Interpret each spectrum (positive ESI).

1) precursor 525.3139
86.095 Th, 12.7 (C5H12N+)
110.072 Th, 53.8 (C5H8N3+)
178.134 Th, 35.5 (C10H16N3+)
223.155 Th, 100.0
244.163 Th, 16.2
251.151 Th, 60.2
252.153 Th, 12.7
258.146 Th, 21.1
275.171 Th, 16.1
284.122 Th, 16.5
344.174 Th, 16.9
361.199 Th, 16.3
362.193 Th, 14.4
525.319 Th, 22.3 (C23H41N8O6+ (precursor))
What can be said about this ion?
C23H41N8O6+; most likely C23H40N8O6 as [M+H]+. No structure assigned. A better scan would help confirm this. RT 0.4 min.

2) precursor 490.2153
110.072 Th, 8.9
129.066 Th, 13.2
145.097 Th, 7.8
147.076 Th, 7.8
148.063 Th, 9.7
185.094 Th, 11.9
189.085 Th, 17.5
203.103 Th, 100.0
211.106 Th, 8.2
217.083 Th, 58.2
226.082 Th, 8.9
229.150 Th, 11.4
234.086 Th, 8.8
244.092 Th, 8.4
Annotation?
Not annotated. RT 0.6 min.

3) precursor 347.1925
86.101 Th, 10.7
100.092 Th, 8.4
101.015 Th, 8.5
103.054 Th, 9.5 (C8H7+)
120.080 Th, 100.0 (C8H10N+)
121.083 Th, 10.4
136.036 Th, 12.2
144.067 Th, 9.0
154.049 Th, 12.0 (C7H8NO3+)
166.088 Th, 21.2
185.168 Th, 8.5
190.132 Th, 8.5 (C11H16N3+)
216.101 Th, 15.3 (C13H14NO2+)
217.082 Th, 12.7 (C8H13N2O5+)
What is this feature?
Tentative composition C14H27N4O6+. The call may need more than this one scan. RT 0.9 min.

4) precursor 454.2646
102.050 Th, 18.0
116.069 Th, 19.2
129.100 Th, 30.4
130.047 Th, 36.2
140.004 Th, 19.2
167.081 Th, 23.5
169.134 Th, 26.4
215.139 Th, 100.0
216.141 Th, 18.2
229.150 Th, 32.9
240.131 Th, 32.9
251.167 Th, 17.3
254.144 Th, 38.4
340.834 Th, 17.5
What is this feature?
Small ions: 169.134 C9H17N2O+, 116.069 C5H10NO2+. RT 2.5 min.

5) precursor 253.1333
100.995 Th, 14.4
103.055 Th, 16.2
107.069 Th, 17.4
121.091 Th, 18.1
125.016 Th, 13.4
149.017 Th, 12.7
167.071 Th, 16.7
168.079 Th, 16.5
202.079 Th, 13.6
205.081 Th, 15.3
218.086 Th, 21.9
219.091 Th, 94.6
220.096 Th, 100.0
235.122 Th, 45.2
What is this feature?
C16H17N2O+; most likely C16H16N2O as [M+H]+. No structure assigned. Much of the strong signal is not assigned to this ion. RT 5.1 min.

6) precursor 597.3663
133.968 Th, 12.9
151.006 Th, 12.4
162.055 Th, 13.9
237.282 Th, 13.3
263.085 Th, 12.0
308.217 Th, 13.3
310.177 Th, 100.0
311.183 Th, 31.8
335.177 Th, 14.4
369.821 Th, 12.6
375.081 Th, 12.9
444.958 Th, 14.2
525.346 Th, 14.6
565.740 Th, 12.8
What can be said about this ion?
Tentative composition C36H50N2NaO4+. This ion alone may not settle the call. RT 5.3 min.

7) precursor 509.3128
161.809 Th, 2.3
173.831 Th, 2.3
194.100 Th, 2.4
215.008 Th, 2.3
233.788 Th, 2.5
240.261 Th, 2.3
258.913 Th, 2.7
264.133 Th, 3.5
265.094 Th, 2.6
266.151 Th, 100.0
267.154 Th, 14.9
284.160 Th, 12.5 (C16H23NNaO2+)
326.922 Th, 2.6
381.237 Th, 3.1
What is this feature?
Tentative composition C32H42N2NaO2+. A better scan would help confirm this. RT 5.4 min.

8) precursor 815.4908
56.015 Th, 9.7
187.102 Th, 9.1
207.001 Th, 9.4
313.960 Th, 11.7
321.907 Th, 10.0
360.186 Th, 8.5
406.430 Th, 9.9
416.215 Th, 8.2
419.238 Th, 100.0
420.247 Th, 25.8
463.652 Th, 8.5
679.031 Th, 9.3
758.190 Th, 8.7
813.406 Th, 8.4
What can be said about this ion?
Tentative composition C44H72NaO12+. RT 5.8 min.

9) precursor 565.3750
123.043 Th, 4.4 (C7H7O2+)
157.130 Th, 4.4
170.078 Th, 3.9
272.194 Th, 5.4
289.196 Th, 5.9 (C22H25+)
292.166 Th, 23.5 (C18H23NNaO+)
292.732 Th, 4.2
294.181 Th, 100.0 (C18H25NNaO+)
294.228 Th, 3.8
295.185 Th, 30.6
296.188 Th, 8.3
312.200 Th, 3.9
313.197 Th, 5.1 (C24H25+)
318.087 Th, 4.1
Which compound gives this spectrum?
Tentative composition C36H50N2NaO2+. This ion alone may not settle the call. RT 6.3 min.

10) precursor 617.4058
68.025 Th, 4.5
91.054 Th, 4.3 (C7H7+)
147.062 Th, 4.5
155.081 Th, 4.6 (C7H11N2O2+)
215.845 Th, 5.2
273.156 Th, 4.3 (C14H22N2NaO2+)
317.145 Th, 4.3
318.182 Th, 10.4
319.215 Th, 4.9
320.198 Th, 100.0
321.200 Th, 34.8
323.154 Th, 5.7 (C23H19N2+)
385.118 Th, 4.3
617.415 Th, 6.8
Annotation?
Tentative composition C40H54N2NaO2+. This ion alone may not settle the call. RT 6.6 min.

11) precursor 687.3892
129.059 Th, 10.7
154.026 Th, 9.9
164.175 Th, 7.8
329.205 Th, 7.5 (C19H30NaO3+)
343.172 Th, 7.7
357.193 Th, 9.6
365.132 Th, 13.1
395.272 Th, 10.9 (C21H40NaO5+)
503.244 Th, 12.2
531.383 Th, 7.7 (C27H56NaO8+)
541.339 Th, 11.3 (C29H49O9+)
561.996 Th, 7.8
587.352 Th, 8.5
687.389 Th, 100.0 (C33H60NaO13+ (precursor))
Which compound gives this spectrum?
Tentative composition C33H60NaO13+. A better scan would help confirm this. RT 7.2 min.

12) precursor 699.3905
93.069 Th, 7.0 (C7H9+)
125.147 Th, 7.6
169.045 Th, 7.9
211.134 Th, 8.0
287.120 Th, 7.3
315.104 Th, 26.3
407.276 Th, 28.9
407.327 Th, 7.0 (C27H44NaO+)
408.285 Th, 10.3
503.245 Th, 22.0
505.251 Th, 6.7
553.333 Th, 16.1 (C28H50NaO9+)
554.337 Th, 7.4
699.390 Th, 100.0 (C34H60NaO13+ (precursor))
What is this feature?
C34H60NaO13+; most likely C34H60O13 as [M+Na]+. No structure assigned. Class: Fatty Acyls. A better scan would help confirm this. RT 7.3 min.
Possible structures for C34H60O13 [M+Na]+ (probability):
CCCCCCCC=CC(CC(=O)O)OC(=O)CC(CCCCCCC)OC1OC(C)C(O)C(O)C1OC1OC(C)C(O)C(O)C1O (in silico): 11%
something else: 89%

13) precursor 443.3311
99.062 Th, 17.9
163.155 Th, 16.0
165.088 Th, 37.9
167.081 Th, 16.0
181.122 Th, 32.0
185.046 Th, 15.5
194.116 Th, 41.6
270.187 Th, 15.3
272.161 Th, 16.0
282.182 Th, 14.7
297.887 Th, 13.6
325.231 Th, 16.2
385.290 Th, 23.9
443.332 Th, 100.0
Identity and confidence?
Small ions: 163.155 C6H19N4O+. RT 7.7 min.

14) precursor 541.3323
141.019 Th, 11.3
197.119 Th, 12.0
199.129 Th, 13.2 (C9H20NaO3+)
211.082 Th, 11.6 (C7H15O7+)
211.131 Th, 14.0
212.136 Th, 21.2
248.121 Th, 11.1
357.186 Th, 29.8 (C16H30NaO7+)
371.197 Th, 17.1
395.276 Th, 55.3 (C21H40NaO5+)
395.315 Th, 17.8
396.282 Th, 13.2
447.221 Th, 20.5
541.332 Th, 100.0 (C27H50NaO9+ (precursor))
What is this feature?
Tentative composition C27H50NaO9+. A better scan would help confirm this. RT 7.8 min.
Possible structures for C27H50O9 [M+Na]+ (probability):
CCCCCCCC(COC1OC(C)C(O)C(O)C1O)CC(=O)OC(CCCCCCC)CC(=O)O: 6%
CCCCCCCCC(CC(=O)OC(CCCCCCC)CC(=O)O)OC1OC(C)C(O)C(O)C1O: 4%
CCCCCCCC(CC(=O)OC(CCCCCCC)CC(=O)O)OCC1OC(C)C(O)C(O)C1O: 3%
something else: 87%

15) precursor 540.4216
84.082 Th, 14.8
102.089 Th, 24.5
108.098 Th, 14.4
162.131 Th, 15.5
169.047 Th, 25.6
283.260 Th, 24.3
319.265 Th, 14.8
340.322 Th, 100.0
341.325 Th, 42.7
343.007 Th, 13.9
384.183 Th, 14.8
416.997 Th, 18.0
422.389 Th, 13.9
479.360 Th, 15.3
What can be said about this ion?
Tentative composition C31H58NO6+. A better scan would help confirm this. Much of the strong signal is not assigned to this ion. RT 7.8 min.

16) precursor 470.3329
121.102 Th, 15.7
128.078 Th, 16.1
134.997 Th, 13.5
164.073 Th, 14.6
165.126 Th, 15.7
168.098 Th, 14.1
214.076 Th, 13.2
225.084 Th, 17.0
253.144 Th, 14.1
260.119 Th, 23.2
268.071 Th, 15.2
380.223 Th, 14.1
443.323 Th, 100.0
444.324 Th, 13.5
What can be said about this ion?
Losses from the precursor: HCN to 443.323. Small ions: 121.102 C9H13+. RT 7.9 min.

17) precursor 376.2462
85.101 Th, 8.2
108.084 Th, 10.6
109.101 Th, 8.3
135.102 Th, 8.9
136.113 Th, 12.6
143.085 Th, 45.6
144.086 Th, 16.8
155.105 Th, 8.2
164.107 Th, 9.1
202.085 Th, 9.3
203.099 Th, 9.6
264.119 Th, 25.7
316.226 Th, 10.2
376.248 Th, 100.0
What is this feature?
Losses from the precursor: C2H4O2 to 316.226. Small ions: 164.107 C10H14NO+, 143.085 C11H11+, 136.113 C9H14N+, 109.101 C8H13+, 85.101 C6H13+. RT 7.9 min.

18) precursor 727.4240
315.106 Th, 37.5
316.108 Th, 9.8
374.234 Th, 10.1
376.246 Th, 21.6
425.211 Th, 16.1 (C20H34NaO8+)
435.307 Th, 22.6
442.304 Th, 9.9
581.367 Th, 12.9
633.456 Th, 12.9
634.469 Th, 11.4
685.440 Th, 14.5
725.386 Th, 13.5
725.515 Th, 10.6
727.422 Th, 100.0 (C36H64NaO13+ (precursor))
Annotation?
C36H64NaO13+; most likely C36H64O13 as [M+Na]+. No structure assigned. A better scan would help confirm this. RT 8.0 min.

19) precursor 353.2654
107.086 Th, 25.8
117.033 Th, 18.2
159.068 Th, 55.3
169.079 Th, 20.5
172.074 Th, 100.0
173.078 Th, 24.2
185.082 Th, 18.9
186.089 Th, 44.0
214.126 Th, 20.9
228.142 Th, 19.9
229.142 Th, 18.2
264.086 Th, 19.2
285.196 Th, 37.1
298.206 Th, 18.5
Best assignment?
Small ions: 107.086 C8H11+. RT 8.3 min.

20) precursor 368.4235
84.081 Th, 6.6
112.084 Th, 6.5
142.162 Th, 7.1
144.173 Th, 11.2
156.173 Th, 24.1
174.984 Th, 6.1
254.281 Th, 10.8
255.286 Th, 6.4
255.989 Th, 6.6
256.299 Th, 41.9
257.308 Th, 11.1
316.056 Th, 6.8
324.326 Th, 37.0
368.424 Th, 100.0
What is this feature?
C25H54N+; most likely C25H54N as [M]+. No structure assigned. RT 8.3 min.

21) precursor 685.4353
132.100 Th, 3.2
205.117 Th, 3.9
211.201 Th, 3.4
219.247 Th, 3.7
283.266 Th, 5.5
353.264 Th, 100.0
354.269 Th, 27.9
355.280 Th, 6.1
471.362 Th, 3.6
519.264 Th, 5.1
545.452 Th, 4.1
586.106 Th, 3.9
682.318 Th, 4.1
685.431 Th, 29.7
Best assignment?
Tentative composition C42H63NaO4P+. This ion alone may not settle the call. RT 8.4 min.

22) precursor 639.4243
219.173 Th, 100.0 (C15H23O+)
219.210 Th, 8.5 (C16H27+)
220.177 Th, 29.6
220.205 Th, 8.0
269.091 Th, 8.3
309.129 Th, 7.8 (C23H17O+)
324.194 Th, 8.4
327.358 Th, 9.3 (C22H47O+)
339.295 Th, 9.3
527.297 Th, 10.0 (C31H43O7+)
576.398 Th, 8.4
583.362 Th, 20.2 (C35H51O7+ loss of C4H8)
584.364 Th, 15.6
639.425 Th, 81.9 (C39H59O7+ (precursor))
Identity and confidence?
Tentative composition C39H59O7+. This ion alone may not settle the call. RT 8.5 min.

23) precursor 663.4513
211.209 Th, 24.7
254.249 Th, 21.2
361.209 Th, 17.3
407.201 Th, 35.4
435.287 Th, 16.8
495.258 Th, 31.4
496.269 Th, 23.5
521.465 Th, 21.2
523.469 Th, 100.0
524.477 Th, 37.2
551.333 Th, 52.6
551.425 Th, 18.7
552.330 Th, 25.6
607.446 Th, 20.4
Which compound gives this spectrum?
The ion is C42H64O4P+. A better scan would help confirm this. Much of the strong signal is not assigned to this ion. RT 8.9 min.

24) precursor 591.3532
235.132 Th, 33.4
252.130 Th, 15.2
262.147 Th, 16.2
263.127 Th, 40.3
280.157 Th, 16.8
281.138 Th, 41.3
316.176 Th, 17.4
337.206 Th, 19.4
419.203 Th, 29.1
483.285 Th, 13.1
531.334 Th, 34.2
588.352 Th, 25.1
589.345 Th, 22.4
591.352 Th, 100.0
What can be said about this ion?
Losses from the precursor: C2H4O2 to 531.334. RT 8.9 min.

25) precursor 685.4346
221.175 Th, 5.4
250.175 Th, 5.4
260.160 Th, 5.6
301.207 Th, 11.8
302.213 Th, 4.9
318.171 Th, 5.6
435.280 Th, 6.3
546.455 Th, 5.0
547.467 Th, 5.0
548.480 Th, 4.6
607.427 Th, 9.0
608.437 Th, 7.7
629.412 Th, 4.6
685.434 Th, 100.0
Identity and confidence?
Tentative composition C42H63NaO4P+. This ion alone may not settle the call. RT 9.0 min.

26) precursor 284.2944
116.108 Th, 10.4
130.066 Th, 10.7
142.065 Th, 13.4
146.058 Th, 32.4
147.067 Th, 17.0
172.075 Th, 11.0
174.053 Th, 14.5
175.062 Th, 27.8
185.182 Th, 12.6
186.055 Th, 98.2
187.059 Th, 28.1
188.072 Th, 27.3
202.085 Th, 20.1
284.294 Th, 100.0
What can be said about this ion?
Tentative composition C18H38NO+. Much of the strong signal is not assigned to this ion. RT 9.2 min.

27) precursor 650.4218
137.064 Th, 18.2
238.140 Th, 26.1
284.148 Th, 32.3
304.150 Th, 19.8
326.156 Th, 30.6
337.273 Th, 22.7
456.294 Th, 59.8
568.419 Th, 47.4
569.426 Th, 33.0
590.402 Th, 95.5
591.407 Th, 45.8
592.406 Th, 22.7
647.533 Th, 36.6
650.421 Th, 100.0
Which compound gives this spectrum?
Losses from the precursor: C2H4O2 to 590.402. RT 9.3 min.

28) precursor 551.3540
109.098 Th, 10.5
139.075 Th, 9.7 (C8H11O2+)
167.070 Th, 8.8 (C9H11O3+)
168.074 Th, 10.3
185.083 Th, 46.6
186.085 Th, 11.3
251.089 Th, 11.5
309.090 Th, 9.3
327.103 Th, 12.9 (C13H20NaO8+)
379.207 Th, 11.2 (C19H32NaO6+)
439.229 Th, 18.0 (C21H36NaO8+)
491.336 Th, 11.9
549.343 Th, 20.8
551.353 Th, 100.0 (C29H52NaO8+ (precursor))
What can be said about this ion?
Tentative composition C29H52NaO8+. A better scan would help confirm this. RT 9.4 min.

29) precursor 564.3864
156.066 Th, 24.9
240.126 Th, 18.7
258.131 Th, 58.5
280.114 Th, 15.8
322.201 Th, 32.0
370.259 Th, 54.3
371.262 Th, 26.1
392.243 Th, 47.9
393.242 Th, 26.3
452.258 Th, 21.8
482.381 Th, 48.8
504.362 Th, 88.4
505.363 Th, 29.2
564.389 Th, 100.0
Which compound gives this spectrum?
Losses from the precursor: C2H4O2 to 504.362. RT 9.4 min.

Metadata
Species named by the depositors: Homo sapiens
MS platform: maXis
Preparation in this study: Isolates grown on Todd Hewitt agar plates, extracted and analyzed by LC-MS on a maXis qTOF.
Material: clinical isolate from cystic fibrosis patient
Medium: Todd Hewitt agar
Dataset: CF Strains Todd Hewitt Agar
